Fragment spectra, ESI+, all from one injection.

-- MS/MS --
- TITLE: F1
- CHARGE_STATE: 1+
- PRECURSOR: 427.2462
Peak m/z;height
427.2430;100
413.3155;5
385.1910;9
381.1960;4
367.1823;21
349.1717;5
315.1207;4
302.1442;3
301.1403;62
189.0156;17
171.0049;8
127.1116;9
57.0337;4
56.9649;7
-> Best ion formula, uncertain: C24H36NaO5+. Confidence 0.61. tR 942 s.
Peaks:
  57.0337 C3H5O+
  127.1116 C8H15O+
  189.0156 C8H6NaO4+
  301.1403 C16H22NaO4+
  315.1207 C16H20NaO5+
  427.2430 precursor
Structure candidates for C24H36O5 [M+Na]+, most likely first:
  2-O-octanoyl 1-O-octyl benzene-1,2-dicarboxylate, CCCCCCCCOC(=O)c1ccccc1C(=O)OC(=O)CCCCCCC: 23%
  CCCCC(CC)COC(=O)c1ccccc1C(=O)OCC(CC)CC(=O)CC (in silico): 5%
  something else: 72%

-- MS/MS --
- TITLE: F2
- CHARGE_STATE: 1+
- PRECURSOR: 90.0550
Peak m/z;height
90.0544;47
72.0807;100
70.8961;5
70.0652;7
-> Best ion formula, uncertain: C3H8NO2+. tR 942 s.

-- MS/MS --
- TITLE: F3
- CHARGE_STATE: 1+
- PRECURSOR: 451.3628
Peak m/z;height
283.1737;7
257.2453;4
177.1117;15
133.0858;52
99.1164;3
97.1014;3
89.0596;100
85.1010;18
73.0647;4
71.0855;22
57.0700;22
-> [M+H]+ of C24H50O7; a weak lead is Hexaethylene glycol monododecyl ether, CCCCCCCCCCCCOCCOCCOCCOCCOCCOCCO or something close to it. Likely class: Organooxygen compounds. Confidence 0.55. tR 945 s.
Peaks:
  57.0700 C4H9+
  71.0855 C5H11+
  73.0647 C4H9O+
  85.1010 C6H13+
Structure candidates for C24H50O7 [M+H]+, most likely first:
  Hexaethylene glycol monododecyl ether, CCCCCCCCCCCCOCCOCCOCCOCCOCCOCCO: 55%
  something else: 45%

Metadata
Organism: Mus musculus
MS platform: Q Exactive HF
Material: pancreatic islets
Study: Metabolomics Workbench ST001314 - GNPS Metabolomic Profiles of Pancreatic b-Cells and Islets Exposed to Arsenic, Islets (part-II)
